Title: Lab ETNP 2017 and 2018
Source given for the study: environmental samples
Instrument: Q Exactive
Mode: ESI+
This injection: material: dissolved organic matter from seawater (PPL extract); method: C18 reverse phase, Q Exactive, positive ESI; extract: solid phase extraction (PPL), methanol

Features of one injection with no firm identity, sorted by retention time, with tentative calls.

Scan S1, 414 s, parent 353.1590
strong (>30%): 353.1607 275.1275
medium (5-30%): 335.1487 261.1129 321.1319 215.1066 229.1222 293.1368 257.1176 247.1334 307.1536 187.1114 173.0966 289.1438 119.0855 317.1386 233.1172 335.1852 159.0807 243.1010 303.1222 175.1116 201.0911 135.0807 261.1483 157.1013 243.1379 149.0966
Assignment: Likely formula C18H24O7 ([M+H]+, ion C18H25O7+).
Peak assignments: 353.1607 C18H25O7+ precursor | 335.1487 C18H23O6+ | 317.1386 C18H21O5+ | 307.1536 C17H23O5+ | 303.1222 C17H19O5+ | 289.1438 C17H21O4+ | 275.1275 C16H19O4+ | 261.1483 C16H21O3+ | 261.1129 C15H17O4+ | 257.1176 C16H17O3+ | 247.1334 C15H19O3+ | 243.1379 C16H19O2+ | 243.1010 C15H15O3+ | 233.1172 C14H17O3+ | 229.1222 C15H17O2+ | 215.1066 C14H15O2+ | 201.0911 C13H13O2+ | 187.1114 C13H15O+ | 175.1116 C12H15O+ | 173.0966 C12H13O+ | 159.0807 C11H11O+ | 157.1013 C12H13+ | 149.0966 C10H13O+ | 135.0807 C9H11O+ | 119.0855 C9H11+

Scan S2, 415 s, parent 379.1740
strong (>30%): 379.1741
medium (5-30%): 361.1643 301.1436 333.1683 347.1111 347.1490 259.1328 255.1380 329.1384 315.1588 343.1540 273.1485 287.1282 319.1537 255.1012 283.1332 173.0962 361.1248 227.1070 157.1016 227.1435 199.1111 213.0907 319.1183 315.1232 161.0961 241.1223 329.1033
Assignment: Likely formula C20H26O7 ([M+H]+, ion C20H27O7+).
Peak assignments: 379.1741 C20H27O7+ precursor | 361.1643 C20H25O6+ | 347.1490 C19H23O6+ | 343.1540 C20H23O5+ | 329.1384 C19H21O5+ | 319.1537 C18H23O5+ | 319.1183 C17H19O6+ | 315.1588 C19H23O4+ | 315.1232 C18H19O5+ | 301.1436 C18H21O4+ | 287.1282 C17H19O4+ | 283.1332 C18H19O3+ | 273.1485 C17H21O3+ | 259.1328 C16H19O3+ | 255.1380 C17H19O2+ | 241.1223 C16H17O2+ | 227.1435 C16H19O+ | 227.1070 C15H15O2+ | 213.0907 C14H13O2+ | 199.1111 C14H15O+ | 173.0962 C12H13O+ | 161.0961 C11H13O+ | 157.1016 C12H13+

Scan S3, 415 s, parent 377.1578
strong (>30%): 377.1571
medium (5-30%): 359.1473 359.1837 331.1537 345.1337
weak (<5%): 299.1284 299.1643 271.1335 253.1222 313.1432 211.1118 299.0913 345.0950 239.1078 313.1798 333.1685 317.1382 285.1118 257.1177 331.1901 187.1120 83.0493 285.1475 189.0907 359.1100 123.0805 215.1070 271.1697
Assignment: Best ion formula, uncertain: C20H25O7+. This scan alone may not settle the call.
Peak assignments: 377.1571 C20H25O7+ precursor | 345.1337 C19H21O6+ | 331.1537 C19H23O5+ | 317.1382 C18H21O5+ | 313.1432 C19H21O4+ | 299.1643 C19H23O3+ | 299.1284 C18H19O4+ | 299.0913 C17H15O5+ | 285.1475 C18H21O3+ | 285.1118 C17H17O4+ | 271.1697 C18H23O2+ | 271.1335 C17H19O3+ | 257.1177 C16H17O3+ | 253.1222 C17H17O2+ | 215.1070 C14H15O2+ | 211.1118 C15H15O+ | 189.0907 C12H13O2+ | 187.1120 C13H15O+ | 123.0805 C8H11O+ | 83.0493 C5H7O+

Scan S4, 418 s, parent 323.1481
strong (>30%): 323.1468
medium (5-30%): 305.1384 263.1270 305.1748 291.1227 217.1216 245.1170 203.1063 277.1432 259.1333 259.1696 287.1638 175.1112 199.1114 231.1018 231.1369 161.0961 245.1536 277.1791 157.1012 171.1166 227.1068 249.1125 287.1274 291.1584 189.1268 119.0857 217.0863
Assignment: Precursor loses H2O to 305.1384, CH4O to 291.1227, CH2O2 to 277.1432, C2H4O2 to 263.1270. By mass alone: 171.1166 C13H15+, 157.1012 C12H13+, 119.0857 C9H11+. No formula scored well. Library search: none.

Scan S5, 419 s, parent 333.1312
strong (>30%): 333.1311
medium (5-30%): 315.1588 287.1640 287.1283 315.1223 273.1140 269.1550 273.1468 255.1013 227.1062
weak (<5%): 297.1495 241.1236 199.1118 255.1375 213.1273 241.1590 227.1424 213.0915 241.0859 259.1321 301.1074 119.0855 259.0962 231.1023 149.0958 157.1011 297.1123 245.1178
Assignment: Precursor loses C2H2O3 to 259.1321. By mass alone: 157.1011 C12H13+, 149.0958 C10H13O+, 119.0855 C9H11+. No formula scored well. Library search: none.

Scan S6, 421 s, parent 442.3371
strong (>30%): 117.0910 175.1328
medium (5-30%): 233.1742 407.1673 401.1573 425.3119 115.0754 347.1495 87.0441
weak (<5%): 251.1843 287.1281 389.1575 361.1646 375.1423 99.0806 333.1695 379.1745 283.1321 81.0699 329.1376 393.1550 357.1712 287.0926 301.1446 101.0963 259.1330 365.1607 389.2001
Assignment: [M+NH4]+ of C21H44O8, probably PPG (7), CC(O)COC(C)COC(C)COC(C)COC(C)COC(C)COC(C)CO.
Candidates for C21H44O8 [M+NH4]+, with the chance of each: PPG (7), CC(O)COC(C)COC(C)COC(C)COC(C)COC(C)COC(C)CO: 0.72 | CC(O)COCC(C)OCC(C)OCC(C)OCC(C)OCC(C)OCC(C)O: 0.04 | something else: 0.24
Peak assignments: 425.3119 C21H45O8+ | 251.1843 C12H27O5+ | 233.1742 C12H25O4+ | 175.1328 C9H19O3+ | 117.0910 C6H13O2+ | 115.0754 C6H11O2+ | 87.0441 C4H7O2+

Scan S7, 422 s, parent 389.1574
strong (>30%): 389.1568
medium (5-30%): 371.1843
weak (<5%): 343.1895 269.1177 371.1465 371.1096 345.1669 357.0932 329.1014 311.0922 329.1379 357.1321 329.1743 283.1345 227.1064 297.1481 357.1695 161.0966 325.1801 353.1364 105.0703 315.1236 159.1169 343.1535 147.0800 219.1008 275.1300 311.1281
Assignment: Best ion formula, uncertain: C19H26NaO7+. This scan alone may not settle the call.
Peak assignments: 389.1568 C19H26NaO7+ precursor | 371.1465 C19H24NaO6+ | 345.1669 C18H26NaO5+ | 329.1379 C19H21O5+ | 315.1236 C18H19O5+ | 311.1281 C19H19O4+ | 297.1481 C19H21O3+ | 269.1177 C17H17O3+ | 227.1064 C15H15O2+ | 219.1008 C13H15O3+ | 161.0966 C11H13O+ | 159.1169 C12H15+ | 147.0800 C10H11O+ | 105.0703 C8H9+

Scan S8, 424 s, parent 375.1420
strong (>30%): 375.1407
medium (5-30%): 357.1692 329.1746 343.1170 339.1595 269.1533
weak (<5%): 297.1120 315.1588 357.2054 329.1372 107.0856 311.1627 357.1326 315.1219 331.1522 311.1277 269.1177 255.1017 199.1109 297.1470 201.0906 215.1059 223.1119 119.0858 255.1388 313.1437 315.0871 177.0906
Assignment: Best ion formula, uncertain: C18H24NaO7+. Another ion of the same compound would help confirm this.
Peak assignments: 375.1407 C18H24NaO7+ precursor | 331.1522 C17H24NaO5+ | 315.1219 C18H19O5+ | 297.1470 C17H22NaO3+ | 297.1120 C18H17O4+ | 269.1177 C17H17O3+ | 255.1388 C17H19O2+ | 255.1017 C16H15O3+ | 223.1119 C16H15O+ | 215.1059 C14H15O2+ | 201.0906 C13H13O2+ | 199.1109 C14H15O+ | 177.0906 C11H13O2+ | 119.0858 C9H11+ | 107.0856 C8H11+

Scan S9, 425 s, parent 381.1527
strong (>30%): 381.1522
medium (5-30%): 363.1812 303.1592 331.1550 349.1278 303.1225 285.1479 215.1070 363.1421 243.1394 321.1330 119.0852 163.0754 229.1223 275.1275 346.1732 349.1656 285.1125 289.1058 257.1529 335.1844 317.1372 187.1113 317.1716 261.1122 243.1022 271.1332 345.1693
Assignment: Best ion formula, uncertain: C19H25O8+. This scan alone may not settle the call.
Peak assignments: 381.1522 C19H25O8+ precursor | 349.1278 C18H21O7+ | 321.1330 C17H21O6+ | 303.1592 C18H23O4+ | 303.1225 C17H19O5+ | 285.1479 C18H21O3+ | 285.1125 C17H17O4+ | 275.1275 C16H19O4+ | 271.1332 C17H19O3+ | 261.1122 C15H17O4+ | 257.1529 C17H21O2+ | 243.1022 C15H15O3+ | 229.1223 C15H17O2+ | 215.1070 C14H15O2+ | 187.1113 C13H15O+ | 163.0754 C10H11O2+ | 119.0852 C9H11+

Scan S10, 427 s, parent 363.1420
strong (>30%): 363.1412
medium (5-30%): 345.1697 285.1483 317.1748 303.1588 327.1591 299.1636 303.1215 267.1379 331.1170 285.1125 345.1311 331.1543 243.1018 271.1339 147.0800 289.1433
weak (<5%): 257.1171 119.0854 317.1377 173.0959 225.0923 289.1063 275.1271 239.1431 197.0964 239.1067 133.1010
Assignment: Precursor loses H2O to 345.1311, CH4O to 331.1170, CH2O2 to 317.1377, C2H4O2 to 303.1215. By mass alone: 147.0800 C10H11O+, 133.1010 C10H13+, 119.0854 C9H11+. No formula scored well. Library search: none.

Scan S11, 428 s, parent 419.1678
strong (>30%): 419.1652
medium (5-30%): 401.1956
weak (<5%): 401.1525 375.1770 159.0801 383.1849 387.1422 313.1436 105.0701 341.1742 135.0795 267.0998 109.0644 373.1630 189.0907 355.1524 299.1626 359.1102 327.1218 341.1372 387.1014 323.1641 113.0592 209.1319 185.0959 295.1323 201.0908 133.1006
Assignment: Composition C20H28NaO8+; not identified further. Another ion of the same compound would help confirm this.
Peak assignments: 419.1652 C20H28NaO8+ precursor | 387.1422 C19H24NaO7+ | 375.1770 C19H28NaO6+ | 373.1630 C19H26NaO6+ | 359.1102 C17H20NaO7+ | 355.1524 C19H24NaO5+ | 341.1372 C20H21O5+ | 327.1218 C19H19O5+ | 313.1436 C19H21O4+ | 299.1626 C17H24NaO3+ | 295.1323 C19H19O3+ | 267.0998 C15H16NaO3+ | 209.1319 C16H17+ | 201.0908 C13H13O2+ | 189.0907 C12H13O2+ | 185.0959 C13H13O+ | 159.0801 C11H11O+ | 135.0795 C9H11O+ | 133.1006 C10H13+ | 113.0592 C6H9O2+ | 109.0644 C7H9O+ | 105.0701 C8H9+

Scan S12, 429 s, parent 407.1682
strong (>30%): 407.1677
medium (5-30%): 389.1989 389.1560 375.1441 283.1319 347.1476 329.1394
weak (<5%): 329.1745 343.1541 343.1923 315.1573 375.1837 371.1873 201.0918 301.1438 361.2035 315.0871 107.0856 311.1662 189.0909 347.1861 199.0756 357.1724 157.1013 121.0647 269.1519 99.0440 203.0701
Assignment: Best ion formula, uncertain: C21H27O8+. This scan alone may not settle the call.
Peak assignments: 407.1677 C21H27O8+ precursor | 375.1441 C20H23O7+ | 343.1541 C20H23O5+ | 329.1745 C20H25O4+ | 301.1438 C18H21O4+ | 283.1319 C18H19O3+ | 203.0701 C12H11O3+ | 201.0918 C13H13O2+ | 199.0756 C13H11O2+ | 189.0909 C12H13O2+ | 157.1013 C12H13+ | 121.0647 C8H9O+ | 107.0856 C8H11+ | 99.0440 C5H7O2+

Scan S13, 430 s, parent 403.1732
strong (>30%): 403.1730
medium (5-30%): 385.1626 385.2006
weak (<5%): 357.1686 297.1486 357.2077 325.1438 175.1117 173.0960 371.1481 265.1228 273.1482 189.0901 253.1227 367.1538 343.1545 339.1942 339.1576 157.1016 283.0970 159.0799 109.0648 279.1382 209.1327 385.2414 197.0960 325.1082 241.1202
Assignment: Best ion formula, uncertain: C20H28NaO7+. This scan alone may not settle the call.
Peak assignments: 403.1730 C20H28NaO7+ precursor | 385.1626 C20H26NaO6+ | 343.1545 C20H23O5+ | 339.1576 C19H24NaO4+ | 325.1438 C20H21O4+ | 297.1486 C19H21O3+ | 283.0970 C17H15O4+ | 279.1382 C19H19O2+ | 273.1482 C17H21O3+ | 265.1228 C18H17O2+ | 253.1227 C17H17O2+ | 241.1202 C14H18NaO2+ | 209.1327 C16H17+ | 197.0960 C14H13O+ | 189.0901 C12H13O2+ | 175.1117 C12H15O+ | 173.0960 C12H13O+ | 159.0799 C11H11O+ | 157.1016 C12H13+ | 109.0648 C7H9O+

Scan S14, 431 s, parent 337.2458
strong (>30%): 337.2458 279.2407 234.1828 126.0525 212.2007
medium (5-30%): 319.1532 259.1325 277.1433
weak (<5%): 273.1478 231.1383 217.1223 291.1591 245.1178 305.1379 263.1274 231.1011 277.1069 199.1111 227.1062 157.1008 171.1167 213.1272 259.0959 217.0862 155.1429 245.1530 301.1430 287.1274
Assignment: Best ion formula, uncertain: C17H34N2NaO3+.
Candidates for C17H34N2O3 [M+Na]+, with the chance of each: 2-[3-(decanoylamino)propyl-dimethylazaniumyl]acetate, CCCCCCCCCC(=O)NCCC[N+](C)(C)CC(=O)[O-]: 0.17 | CCCCCCCCCCC(=O)NCCN(CC)CC(=O)O (in silico): 0.05 | something else: 0.78
Peak assignments: 337.2458 C17H34N2NaO3+ precursor | 279.2407 C15H32N2NaO+ | 234.1828 C13H25NNaO+ | 212.2007 C13H26NO+ | 171.1167 C13H15+ | 157.1008 C12H13+ | 155.1429 C10H19O+ | 126.0525 C4H9NNaO2+

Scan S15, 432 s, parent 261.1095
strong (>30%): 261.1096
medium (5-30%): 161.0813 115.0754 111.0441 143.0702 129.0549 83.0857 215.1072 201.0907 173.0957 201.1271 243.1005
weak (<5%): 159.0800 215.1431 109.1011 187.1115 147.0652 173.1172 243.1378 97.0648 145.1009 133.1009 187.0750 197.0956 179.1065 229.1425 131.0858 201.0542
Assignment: Likely formula C13H18O4 ([M+Na]+, ion C13H18NaO4+).
Peak assignments: 261.1096 C13H18NaO4+ precursor | 201.0907 C13H13O2+ | 187.1115 C13H15O+ | 187.0750 C12H11O2+ | 179.1065 C11H15O2+ | 173.1172 C9H17O3+ | 173.0957 C12H13O+ | 161.0813 C7H13O4+ | 159.0800 C11H11O+ | 147.0652 C6H11O4+ | 145.1009 C11H13+ | 143.0702 C7H11O3+ | 133.1009 C10H13+ | 131.0858 C10H11+ | 129.0549 C6H9O3+ | 115.0754 C6H11O2+ | 111.0441 C6H7O2+ | 109.1011 C8H13+ | 97.0648 C6H9O+ | 83.0857 C6H11+

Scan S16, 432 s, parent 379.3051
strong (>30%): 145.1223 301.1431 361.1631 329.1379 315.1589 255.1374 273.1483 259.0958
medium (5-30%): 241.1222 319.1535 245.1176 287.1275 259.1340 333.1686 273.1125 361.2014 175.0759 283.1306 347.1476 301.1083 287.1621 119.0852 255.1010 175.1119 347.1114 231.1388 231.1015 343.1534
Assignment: Best ion formula, uncertain: C20H43O6+. The call may need more than this one scan.

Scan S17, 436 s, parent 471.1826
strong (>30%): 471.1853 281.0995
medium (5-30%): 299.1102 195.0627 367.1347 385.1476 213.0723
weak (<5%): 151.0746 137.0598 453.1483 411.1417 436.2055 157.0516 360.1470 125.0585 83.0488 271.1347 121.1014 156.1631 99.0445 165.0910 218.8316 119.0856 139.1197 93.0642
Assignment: [M+Na]+ of C20H32O11; best candidate, uncertain: CC(O)CC(=O)OC(C)CC(=O)OC(C)CC(=O)OC(C)CC(=O)OC(C)CC(=O)O.
Candidates for C20H32O11 [M+Na]+, with the chance of each: CC(O)CC(=O)OC(C)CC(=O)OC(C)CC(=O)OC(C)CC(=O)OC(C)CC(=O)O: 0.64 | something else: 0.36
Peak assignments: 471.1853 C20H32NaO11+ precursor | 385.1476 C16H26NaO9+ | 299.1102 C12H20NaO7+ | 281.0995 C12H18NaO6+ | 213.0723 C8H14NaO5+ | 195.0627 C8H12NaO4+ | 165.0910 C10H13O2+ | 151.0746 C9H11O2+ | 137.0598 C8H9O2+ | 121.1014 C9H13+ | 119.0856 C9H11+ | 99.0445 C5H7O2+ | 83.0488 C5H7O+

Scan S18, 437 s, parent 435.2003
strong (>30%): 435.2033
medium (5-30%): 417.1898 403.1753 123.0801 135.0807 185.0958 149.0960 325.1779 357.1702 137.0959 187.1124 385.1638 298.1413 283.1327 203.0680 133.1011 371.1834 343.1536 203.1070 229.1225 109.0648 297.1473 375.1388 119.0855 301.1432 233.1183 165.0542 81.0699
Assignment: Likely formula C23H30O8 ([M+H]+, ion C23H31O8+). This scan alone may not settle the call.
Peak assignments: 435.2033 C23H31O8+ precursor | 417.1898 C23H29O7+ | 403.1753 C22H27O7+ | 385.1638 C22H25O6+ | 357.1702 C21H25O5+ | 343.1536 C20H23O5+ | 301.1432 C18H21O4+ | 298.1413 C15H22O6+• | 283.1327 C18H19O3+ | 229.1225 C15H17O2+ | 203.1070 C13H15O2+ | 187.1124 C13H15O+ | 185.0958 C13H13O+ | 165.0542 C9H9O3+ | 149.0960 C10H13O+ | 137.0959 C9H13O+ | 135.0807 C9H11O+ | 133.1011 C10H13+ | 123.0801 C8H11O+ | 119.0855 C9H11+ | 109.0648 C7H9O+ | 81.0699 C6H9+

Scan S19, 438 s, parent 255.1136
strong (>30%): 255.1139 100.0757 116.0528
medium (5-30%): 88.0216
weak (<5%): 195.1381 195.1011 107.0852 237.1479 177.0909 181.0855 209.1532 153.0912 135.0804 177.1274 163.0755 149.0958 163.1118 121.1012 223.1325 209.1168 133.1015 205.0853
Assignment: Best ion formula, uncertain: C10H20N2NaO2S+. Another ion of the same compound would help confirm this.
Peak assignments: 255.1139 C10H20N2NaO2S+ precursor | 116.0528 C5H10NS+ | 100.0757 C5H10NO+ | 88.0216 C3H6NS+
